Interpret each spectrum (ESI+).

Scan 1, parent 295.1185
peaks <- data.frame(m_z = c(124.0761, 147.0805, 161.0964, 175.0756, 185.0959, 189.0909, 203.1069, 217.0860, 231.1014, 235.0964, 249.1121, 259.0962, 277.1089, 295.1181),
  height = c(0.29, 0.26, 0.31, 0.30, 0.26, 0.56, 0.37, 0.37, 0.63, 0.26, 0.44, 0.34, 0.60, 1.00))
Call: Ion formula probably C15H19O6+. It comes off at 3.2 min.
Peak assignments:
- m/z 147.0805 C10H11O+
- m/z 161.0964 C11H13O+
- m/z 175.0756 C11H11O2+
- m/z 185.0959 C13H13O+
- m/z 189.0909 C12H13O2+
- m/z 203.1069 C13H15O2+ (loss of C2H4O4)
- m/z 217.0860 C13H13O3+ (loss of C2H6O3)
- m/z 231.1014 C14H15O3+ (loss of CH2O2 + H2O)
- m/z 235.0964 C13H15O4+ (loss of C2H4O2)
- m/z 249.1121 C14H17O4+ (loss of CH2O2)
- m/z 259.0962 C15H15O4+ (loss of 2 H2O)
- m/z 277.1089 C15H17O5+ (loss of H2O)
- m/z 295.1181 precursor

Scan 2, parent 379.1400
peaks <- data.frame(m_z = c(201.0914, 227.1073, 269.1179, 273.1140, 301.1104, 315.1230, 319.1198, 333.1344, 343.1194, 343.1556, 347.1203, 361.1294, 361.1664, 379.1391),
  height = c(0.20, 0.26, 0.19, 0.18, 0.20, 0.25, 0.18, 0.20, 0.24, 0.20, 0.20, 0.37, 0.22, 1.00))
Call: Ion formula probably C19H23O8+. It comes off at 3.3 min.
Peak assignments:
- m/z 201.0914 C13H13O2+
- m/z 227.1073 C15H15O2+
- m/z 269.1179 C17H17O3+
- m/z 273.1140 C16H17O4+
- m/z 315.1230 C18H19O5+ (loss of CH2O2 + H2O)
- m/z 319.1198 C17H19O6+ (loss of C2H4O2)
- m/z 333.1344 C18H21O6+ (loss of CH2O2)
- m/z 343.1194 C19H19O6+ (loss of 2 H2O)
- m/z 361.1294 C19H21O7+ (loss of H2O)
- m/z 379.1391 precursor

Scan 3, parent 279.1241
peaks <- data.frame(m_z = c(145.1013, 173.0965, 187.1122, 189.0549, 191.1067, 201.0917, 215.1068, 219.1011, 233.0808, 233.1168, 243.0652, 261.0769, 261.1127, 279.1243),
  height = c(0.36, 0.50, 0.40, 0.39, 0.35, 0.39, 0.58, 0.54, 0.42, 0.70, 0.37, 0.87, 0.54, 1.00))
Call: Ion C15H19O5+, likely [M+H]+ of C15H18O5; structure open. It comes off at 3.2 min.
Peak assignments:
- m/z 145.1013 C11H13+
- m/z 173.0965 C12H13O+
- m/z 187.1122 C13H15O+ (loss of C2H4O4)
- m/z 189.0549 C11H9O3+ (loss of C4H10O2)
- m/z 191.1067 C12H15O2+ (loss of C3H4O3)
- m/z 201.0917 C13H13O2+ (loss of C2H6O3)
- m/z 215.1068 C14H15O2+ (loss of CH2O2 + H2O)
- m/z 233.0808 C13H13O4+ (loss of C2H6O)
- m/z 261.1127 C15H17O4+ (loss of H2O)
- m/z 279.1243 precursor

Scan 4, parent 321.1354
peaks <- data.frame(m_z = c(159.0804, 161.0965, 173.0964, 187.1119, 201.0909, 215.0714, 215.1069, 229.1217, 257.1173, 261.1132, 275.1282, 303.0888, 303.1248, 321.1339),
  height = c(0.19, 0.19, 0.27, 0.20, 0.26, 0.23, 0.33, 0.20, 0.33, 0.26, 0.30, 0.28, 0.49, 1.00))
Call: Ion C17H21O6+, likely [M+H]+ of C17H20O6; structure open. It comes off at 3.3 min.
Peak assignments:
- m/z 159.0804 C11H11O+
- m/z 161.0965 C11H13O+
- m/z 173.0964 C12H13O+
- m/z 187.1119 C13H15O+
- m/z 201.0909 C13H13O2+
- m/z 215.0714 C13H11O3+
- m/z 215.1069 C14H15O2+
- m/z 257.1173 C16H17O3+ (loss of CH2O2 + H2O)
- m/z 261.1132 C15H17O4+ (loss of C2H4O2)
- m/z 275.1282 C16H19O4+ (loss of CH2O2)
- m/z 303.1248 C17H19O5+ (loss of H2O)
- m/z 321.1339 precursor

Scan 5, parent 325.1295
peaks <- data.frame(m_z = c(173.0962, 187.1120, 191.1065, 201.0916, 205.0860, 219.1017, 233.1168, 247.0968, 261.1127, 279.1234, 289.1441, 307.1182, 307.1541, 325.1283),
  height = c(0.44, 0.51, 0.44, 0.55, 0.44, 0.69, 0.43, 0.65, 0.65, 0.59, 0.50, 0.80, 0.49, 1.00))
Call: Ion C16H21O7+, likely [M+H]+ of C16H20O7; structure open. It comes off at 3.5 min.
Peak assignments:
- m/z 173.0962 C12H13O+
- m/z 187.1120 C13H15O+
- m/z 191.1065 C12H15O2+
- m/z 201.0916 C13H13O2+
- m/z 205.0860 C12H13O3+
- m/z 219.1017 C13H15O3+
- m/z 247.0968 C14H15O4+ (loss of C2H6O3)
- m/z 261.1127 C15H17O4+ (loss of CH2O2 + H2O)
- m/z 279.1234 C15H19O5+ (loss of CH2O2)
- m/z 307.1182 C16H19O6+ (loss of H2O)
- m/z 325.1283 precursor

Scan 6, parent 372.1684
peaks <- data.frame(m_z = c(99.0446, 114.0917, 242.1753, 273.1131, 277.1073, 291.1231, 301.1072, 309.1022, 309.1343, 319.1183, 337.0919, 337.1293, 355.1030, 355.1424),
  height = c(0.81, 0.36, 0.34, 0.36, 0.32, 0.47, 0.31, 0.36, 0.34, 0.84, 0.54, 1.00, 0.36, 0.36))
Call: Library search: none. No formula scored well. Mass differences fit NH3 to 355.1424. By mass alone: 99.0446 C5H7O2+. It comes off at 3.0 min.

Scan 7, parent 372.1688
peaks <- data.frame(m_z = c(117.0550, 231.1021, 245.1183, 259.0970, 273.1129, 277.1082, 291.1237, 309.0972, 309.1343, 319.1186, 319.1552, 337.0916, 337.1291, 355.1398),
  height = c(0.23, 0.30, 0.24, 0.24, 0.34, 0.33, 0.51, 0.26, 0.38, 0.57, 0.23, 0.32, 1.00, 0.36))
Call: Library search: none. No formula scored well. By mass alone: 117.0550 C5H9O3+. It comes off at 3.2 min.

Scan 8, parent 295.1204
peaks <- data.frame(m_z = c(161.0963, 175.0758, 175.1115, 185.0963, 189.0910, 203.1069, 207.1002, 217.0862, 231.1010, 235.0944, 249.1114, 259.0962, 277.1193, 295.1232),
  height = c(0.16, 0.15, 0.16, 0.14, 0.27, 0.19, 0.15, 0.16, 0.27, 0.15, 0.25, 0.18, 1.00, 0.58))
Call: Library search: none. No formula scored well. It comes off at 3.0 min.

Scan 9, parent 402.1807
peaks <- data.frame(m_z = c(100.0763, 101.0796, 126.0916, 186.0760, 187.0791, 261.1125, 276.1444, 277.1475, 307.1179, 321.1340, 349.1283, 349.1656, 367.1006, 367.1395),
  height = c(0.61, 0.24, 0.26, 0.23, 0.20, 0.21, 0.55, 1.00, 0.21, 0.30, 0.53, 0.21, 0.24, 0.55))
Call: Likely calcium adduct ion: CaC17H32NO7+. A better scan would help confirm this. It comes off at 3.3 min.

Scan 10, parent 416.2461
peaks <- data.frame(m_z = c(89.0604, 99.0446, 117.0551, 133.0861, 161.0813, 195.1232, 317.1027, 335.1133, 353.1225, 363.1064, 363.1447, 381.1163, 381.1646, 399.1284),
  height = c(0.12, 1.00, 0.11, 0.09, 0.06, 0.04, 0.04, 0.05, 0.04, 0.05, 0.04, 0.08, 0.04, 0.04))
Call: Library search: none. Formula candidates: C21H38NO5S+ (50% of fragment height). Top candidate: [M+H]+ of C21H37NO5S. Assuming C21H38NO5S+: fragments: 195.1232 C8H19O5+, 161.0813 C7H13O4+, 117.0551 C5H9O3+, 99.0446 C5H7O2+. It comes off at 3.1 min.

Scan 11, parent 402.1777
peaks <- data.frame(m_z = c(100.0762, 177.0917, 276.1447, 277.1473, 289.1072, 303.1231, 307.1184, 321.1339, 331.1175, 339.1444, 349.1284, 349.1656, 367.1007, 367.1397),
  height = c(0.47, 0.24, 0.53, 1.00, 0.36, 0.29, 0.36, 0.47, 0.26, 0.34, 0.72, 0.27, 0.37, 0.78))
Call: The ion is C18H28NO9+. A better scan would help confirm this. It comes off at 3.4 min.
Peak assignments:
- m/z 177.0917 C11H13O2+
- m/z 276.1447 C12H22NO6+
- m/z 289.1072 C16H17O5+
- m/z 303.1231 C17H19O5+ (loss of CH9NO4)
- m/z 307.1184 C16H19O6+ (loss of C2H9NO3)
- m/z 321.1339 C17H21O6+ (loss of CH7NO3)
- m/z 331.1175 C18H19O6+ (loss of H9NO3)
- m/z 339.1444 C17H23O7+ (loss of CH5NO2)
- m/z 349.1284 C18H21O7+ (loss of 2 H2O + NH3)
- m/z 367.1397 C18H23O8+ (loss of H2O + NH3)

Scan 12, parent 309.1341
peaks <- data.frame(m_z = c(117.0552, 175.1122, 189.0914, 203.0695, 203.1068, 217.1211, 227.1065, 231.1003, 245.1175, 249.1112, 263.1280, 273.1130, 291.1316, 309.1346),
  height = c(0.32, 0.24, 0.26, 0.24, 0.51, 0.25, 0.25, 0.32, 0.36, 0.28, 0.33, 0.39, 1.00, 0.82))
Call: Ion C16H21O6+, likely [M+H]+ of C16H20O6; structure open. It comes off at 3.2 min.
Peak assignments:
- m/z 117.0552 C5H9O3+
- m/z 175.1122 C12H15O+
- m/z 189.0914 C12H13O2+
- m/z 203.1068 C13H15O2+
- m/z 227.1065 C15H15O2+ (loss of CH6O4)
- m/z 245.1175 C15H17O3+ (loss of CH2O2 + H2O)
- m/z 263.1280 C15H19O4+ (loss of CH2O2)
- m/z 273.1130 C16H17O4+ (loss of 2 H2O)
- m/z 309.1346 precursor

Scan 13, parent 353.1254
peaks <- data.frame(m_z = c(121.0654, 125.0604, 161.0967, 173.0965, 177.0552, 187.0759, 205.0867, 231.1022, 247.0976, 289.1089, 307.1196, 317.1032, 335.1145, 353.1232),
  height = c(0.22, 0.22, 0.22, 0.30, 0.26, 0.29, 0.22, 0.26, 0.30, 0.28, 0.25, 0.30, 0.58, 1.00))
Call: Likely calcium adduct ion: CaC14H26O6Na+. It comes off at 3.0 min.

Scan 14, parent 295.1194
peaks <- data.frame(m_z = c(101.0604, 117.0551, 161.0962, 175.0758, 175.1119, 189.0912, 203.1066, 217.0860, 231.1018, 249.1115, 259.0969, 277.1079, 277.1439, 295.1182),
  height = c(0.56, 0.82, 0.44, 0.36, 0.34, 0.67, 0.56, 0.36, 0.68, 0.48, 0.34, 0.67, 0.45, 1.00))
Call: Ion C15H19O6+, likely [M+H]+ of C15H18O6; structure open. It comes off at 3.3 min.
Structure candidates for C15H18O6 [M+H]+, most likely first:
- Merrilactone A, CC12OC3C4(C)C(=O)OCC4(C)C4(CC1O)OC(=O)CC324 (10%)
- other (90%)
Peak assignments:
- m/z 101.0604 C5H9O2+
- m/z 117.0551 C5H9O3+
- m/z 161.0962 C11H13O+
- m/z 175.0758 C11H11O2+
- m/z 175.1119 C12H15O+
- m/z 189.0912 C12H13O2+
- m/z 203.1066 C13H15O2+ (loss of C2H4O4)
- m/z 217.0860 C13H13O3+ (loss of C2H6O3)
- m/z 231.1018 C14H15O3+ (loss of CH2O2 + H2O)
- m/z 259.0969 C15H15O4+ (loss of 2 H2O)
- m/z 277.1079 C15H17O5+ (loss of H2O)
- m/z 295.1182 precursor

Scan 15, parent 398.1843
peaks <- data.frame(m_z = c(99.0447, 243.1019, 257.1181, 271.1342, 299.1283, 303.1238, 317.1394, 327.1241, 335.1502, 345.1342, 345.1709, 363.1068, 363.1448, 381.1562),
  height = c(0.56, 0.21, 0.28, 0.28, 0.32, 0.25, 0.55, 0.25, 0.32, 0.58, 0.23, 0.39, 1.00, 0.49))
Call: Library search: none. No formula scored well. By mass alone: 99.0447 C5H7O2+. It comes off at 3.4 min.

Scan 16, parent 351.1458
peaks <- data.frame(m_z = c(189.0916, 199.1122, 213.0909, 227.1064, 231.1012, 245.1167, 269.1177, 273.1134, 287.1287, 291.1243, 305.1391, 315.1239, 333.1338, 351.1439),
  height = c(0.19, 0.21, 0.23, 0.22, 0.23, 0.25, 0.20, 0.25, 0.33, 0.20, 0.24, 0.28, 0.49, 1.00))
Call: Ion C18H23O7+, likely [M+H]+ of C18H22O7; structure open. A better scan would help confirm this. It comes off at 3.4 min.
Structure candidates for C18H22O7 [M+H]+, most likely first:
- CCc1oc(=O)cc2c1CC1OC(=O)C3(C)C(O)C(O)C(O)C2(C)C13 (5%)
- CC(C)c1oc(=O)cc2c1C(O)C1OC(=O)C3CC(O)C(O)C2(C)C31 (4%)
- CC1C(=O)OC2CC34C5CC(C(C)(C)C)C3C(=O)OC4(C(=O)O5)C21O (3%)
- other (88%)
Peak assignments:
- m/z 189.0916 C12H13O2+
- m/z 199.1122 C14H15O+
- m/z 213.0909 C14H13O2+
- m/z 227.1064 C15H15O2+
- m/z 269.1177 C17H17O3+ (loss of CH6O4)
- m/z 273.1134 C16H17O4+ (loss of C2H6O3)
- m/z 287.1287 C17H19O4+ (loss of CH2O2 + H2O)
- m/z 291.1243 C16H19O5+ (loss of C2H4O2)
- m/z 305.1391 C17H21O5+ (loss of CH2O2)
- m/z 315.1239 C18H19O5+ (loss of 2 H2O)
- m/z 333.1338 C18H21O6+ (loss of H2O)
- m/z 351.1439 precursor

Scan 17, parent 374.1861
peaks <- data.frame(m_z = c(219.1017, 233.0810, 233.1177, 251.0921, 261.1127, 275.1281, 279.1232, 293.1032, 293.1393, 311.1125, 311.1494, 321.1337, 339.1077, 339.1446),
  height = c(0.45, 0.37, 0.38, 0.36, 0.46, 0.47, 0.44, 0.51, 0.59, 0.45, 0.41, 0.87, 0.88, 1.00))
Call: Reads as metal adduct ion. It comes off at 3.3 min.

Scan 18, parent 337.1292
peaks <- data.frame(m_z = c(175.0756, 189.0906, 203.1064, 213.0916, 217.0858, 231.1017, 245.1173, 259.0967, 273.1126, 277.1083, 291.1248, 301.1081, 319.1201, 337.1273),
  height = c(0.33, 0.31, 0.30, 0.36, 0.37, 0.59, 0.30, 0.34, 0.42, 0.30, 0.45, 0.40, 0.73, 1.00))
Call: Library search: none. Formula candidates: C17H21O7+ (82% of fragment height); C18H17N4O3+ (87% of fragment height). Top candidate: [M+H]+ of C17H20O7. Assuming C17H21O7+: main product ions: 319.1201 C17H19O6+, 301.1081 C17H17O5+, 291.1248 C16H19O5+, 277.1083 C15H17O5+, 273.1126 C16H17O4+, 259.0967 C15H15O4+, 245.1173 C15H17O3+, 231.1017 C14H15O3+, 217.0858 C13H13O3+, 213.0916 C14H13O2+, 203.1064 C13H15O2+, 175.0756 C11H11O2+. Mass differences fit H2O to 319.1201, 2 H2O to 301.1081, CH2O2 to 291.1248, C2H4O2 to 277.1083. It comes off at 3.3 min.

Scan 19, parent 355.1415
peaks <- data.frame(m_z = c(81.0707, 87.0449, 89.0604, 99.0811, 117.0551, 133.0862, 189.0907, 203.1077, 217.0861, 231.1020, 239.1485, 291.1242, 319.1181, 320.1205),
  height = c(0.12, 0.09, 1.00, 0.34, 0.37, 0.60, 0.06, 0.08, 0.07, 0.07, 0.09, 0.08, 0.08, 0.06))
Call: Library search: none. No formula scored well. By mass alone: 117.0551 C5H9O3+, 99.0811 C6H11O+, 89.0604 C4H9O2+, 87.0449 C4H7O2+, 81.0707 C6H9+. It comes off at 3.1 min.

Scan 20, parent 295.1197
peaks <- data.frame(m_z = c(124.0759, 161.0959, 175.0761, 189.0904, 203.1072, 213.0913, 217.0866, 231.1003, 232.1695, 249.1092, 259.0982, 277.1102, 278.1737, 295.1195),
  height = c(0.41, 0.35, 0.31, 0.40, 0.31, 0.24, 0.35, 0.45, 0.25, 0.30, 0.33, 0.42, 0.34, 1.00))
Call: Likely calcium adduct ion: CaC12H24O4Na+. It comes off at 2.9 min.

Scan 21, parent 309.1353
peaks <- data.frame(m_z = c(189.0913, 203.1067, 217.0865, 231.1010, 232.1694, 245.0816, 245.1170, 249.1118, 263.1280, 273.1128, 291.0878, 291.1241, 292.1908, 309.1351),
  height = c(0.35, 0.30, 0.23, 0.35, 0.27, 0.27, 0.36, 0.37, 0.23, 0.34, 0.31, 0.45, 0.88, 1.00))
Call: Likely calcium adduct ion: CaC13H26O4Na+. It comes off at 3.1 min.

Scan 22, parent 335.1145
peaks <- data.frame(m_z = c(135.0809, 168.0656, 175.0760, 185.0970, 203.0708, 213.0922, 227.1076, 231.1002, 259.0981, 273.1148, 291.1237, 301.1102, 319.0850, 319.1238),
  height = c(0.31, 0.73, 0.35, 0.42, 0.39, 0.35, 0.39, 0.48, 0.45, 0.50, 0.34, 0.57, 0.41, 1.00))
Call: Ion formula probably C17H19O7+. A better scan would help confirm this. It comes off at 3.0 min.
Peak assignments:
- m/z 135.0809 C9H11O+
- m/z 175.0760 C11H11O2+
- m/z 185.0970 C13H13O+
- m/z 203.0708 C12H11O3+
- m/z 213.0922 C14H13O2+
- m/z 227.1076 C15H15O2+
- m/z 259.0981 C15H15O4+ (loss of C2H4O3)
- m/z 291.1237 C16H19O5+ (loss of CO2)

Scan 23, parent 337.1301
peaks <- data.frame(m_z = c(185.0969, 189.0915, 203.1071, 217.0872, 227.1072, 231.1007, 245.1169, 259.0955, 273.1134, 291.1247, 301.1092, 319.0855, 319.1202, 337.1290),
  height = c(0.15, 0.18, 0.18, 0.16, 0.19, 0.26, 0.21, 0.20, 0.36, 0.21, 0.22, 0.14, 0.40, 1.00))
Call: Ion formula probably C17H21O7+. A better scan would help confirm this. It comes off at 3.1 min.
Peak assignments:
- m/z 185.0969 C13H13O+
- m/z 189.0915 C12H13O2+
- m/z 203.1071 C13H15O2+
- m/z 217.0872 C13H13O3+
- m/z 227.1072 C15H15O2+
- m/z 245.1169 C15H17O3+ (loss of C2H4O4)
- m/z 273.1134 C16H17O4+ (loss of CH2O2 + H2O)
- m/z 291.1247 C16H19O5+ (loss of CH2O2)
- m/z 301.1092 C17H17O5+ (loss of 2 H2O)
- m/z 319.1202 C17H19O6+ (loss of H2O)
- m/z 337.1290 precursor

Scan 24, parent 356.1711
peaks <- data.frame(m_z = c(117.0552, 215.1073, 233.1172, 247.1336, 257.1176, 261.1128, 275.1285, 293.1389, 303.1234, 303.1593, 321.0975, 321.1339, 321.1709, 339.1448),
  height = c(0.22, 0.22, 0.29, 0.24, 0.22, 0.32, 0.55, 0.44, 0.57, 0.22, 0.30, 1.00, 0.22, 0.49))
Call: Likely calcium adduct ion: CaC13H32O8+. It comes off at 3.5 min.

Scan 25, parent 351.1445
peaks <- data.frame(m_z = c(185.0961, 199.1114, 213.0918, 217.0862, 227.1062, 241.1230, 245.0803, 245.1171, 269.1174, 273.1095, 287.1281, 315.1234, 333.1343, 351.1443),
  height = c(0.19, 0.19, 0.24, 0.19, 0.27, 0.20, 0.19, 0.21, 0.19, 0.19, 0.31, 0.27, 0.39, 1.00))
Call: Ion formula probably C18H23O7+. It comes off at 3.3 min.
Peak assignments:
- m/z 185.0961 C13H13O+
- m/z 213.0918 C14H13O2+
- m/z 217.0862 C13H13O3+
- m/z 241.1230 C16H17O2+
- m/z 245.1171 C15H17O3+
- m/z 269.1174 C17H17O3+ (loss of CH6O4)
- m/z 287.1281 C17H19O4+ (loss of CH2O2 + H2O)
- m/z 315.1234 C18H19O5+ (loss of 2 H2O)
- m/z 333.1343 C18H21O6+ (loss of H2O)
- m/z 351.1443 precursor

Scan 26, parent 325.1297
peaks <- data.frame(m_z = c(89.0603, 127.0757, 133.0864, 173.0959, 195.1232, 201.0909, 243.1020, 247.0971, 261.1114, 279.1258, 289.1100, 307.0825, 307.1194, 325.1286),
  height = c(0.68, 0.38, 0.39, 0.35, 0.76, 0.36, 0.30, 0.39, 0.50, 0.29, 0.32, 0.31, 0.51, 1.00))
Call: Ion formula probably C16H21O7+. A better scan would help confirm this. It comes off at 3.0 min.
Peak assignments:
- m/z 89.0603 C4H9O2+
- m/z 127.0757 C7H11O2+
- m/z 133.0864 C6H13O3+
- m/z 173.0959 C12H13O+
- m/z 201.0909 C13H13O2+
- m/z 243.1020 C15H15O3+ (loss of CH6O4)
- m/z 247.0971 C14H15O4+ (loss of C2H6O3)
- m/z 307.1194 C16H19O6+ (loss of H2O)
- m/z 325.1286 precursor

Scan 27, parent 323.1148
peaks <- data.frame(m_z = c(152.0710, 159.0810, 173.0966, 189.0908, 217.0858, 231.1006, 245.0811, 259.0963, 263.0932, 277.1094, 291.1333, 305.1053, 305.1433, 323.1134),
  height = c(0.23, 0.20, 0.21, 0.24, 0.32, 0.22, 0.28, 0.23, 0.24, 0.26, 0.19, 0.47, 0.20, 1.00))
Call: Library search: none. Formula candidates: C17H15N4O3+ (86% of fragment height). Mass differences fit H2O to 305.1053, CH2O2 to 277.1094. It comes off at 3.0 min.

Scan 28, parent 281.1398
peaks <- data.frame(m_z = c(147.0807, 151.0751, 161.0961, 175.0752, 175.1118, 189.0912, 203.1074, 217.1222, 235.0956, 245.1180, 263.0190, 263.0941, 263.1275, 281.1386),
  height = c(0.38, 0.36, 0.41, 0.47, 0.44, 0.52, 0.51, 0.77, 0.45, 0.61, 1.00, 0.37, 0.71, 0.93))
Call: Ion C15H21O5+, likely [M+H]+ of C15H20O5; structure open. It comes off at 3.2 min.
Peak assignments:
- m/z 147.0807 C10H11O+
- m/z 151.0751 C9H11O2+
- m/z 161.0961 C11H13O+
- m/z 175.0752 C11H11O2+
- m/z 175.1118 C12H15O+
- m/z 189.0912 C12H13O2+ (loss of C3H8O3)
- m/z 203.1074 C13H15O2+ (loss of C2H6O3)
- m/z 217.1222 C14H17O2+ (loss of CH2O2 + H2O)
- m/z 245.1180 C15H17O3+ (loss of 2 H2O)
- m/z 263.1275 C15H19O4+ (loss of H2O)
- m/z 281.1386 precursor

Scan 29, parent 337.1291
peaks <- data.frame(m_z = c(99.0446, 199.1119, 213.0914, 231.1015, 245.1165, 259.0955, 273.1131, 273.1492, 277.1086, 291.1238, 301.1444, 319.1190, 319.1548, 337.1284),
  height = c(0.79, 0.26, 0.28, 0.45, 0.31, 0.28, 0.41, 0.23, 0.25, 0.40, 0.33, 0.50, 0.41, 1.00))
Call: The ion is C17H21O7+. A better scan would help confirm this. It comes off at 3.4 min.
Peak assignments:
- m/z 99.0446 C5H7O2+
- m/z 199.1119 C14H15O+
- m/z 213.0914 C14H13O2+
- m/z 231.1015 C14H15O3+
- m/z 273.1131 C16H17O4+ (loss of CH2O2 + H2O)
- m/z 277.1086 C15H17O5+ (loss of C2H4O2)
- m/z 291.1238 C16H19O5+ (loss of CH2O2)
- m/z 319.1190 C17H19O6+ (loss of H2O)
- m/z 337.1284 precursor

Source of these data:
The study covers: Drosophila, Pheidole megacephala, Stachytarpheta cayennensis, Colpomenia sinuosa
Mass spectrometer: Q Exactive
Material: seawater dissolved organic matter
Extract: methanol (100%)
Method: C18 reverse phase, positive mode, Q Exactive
Latitude and longitude as deposited: 21.59 N, 157.96 W
Data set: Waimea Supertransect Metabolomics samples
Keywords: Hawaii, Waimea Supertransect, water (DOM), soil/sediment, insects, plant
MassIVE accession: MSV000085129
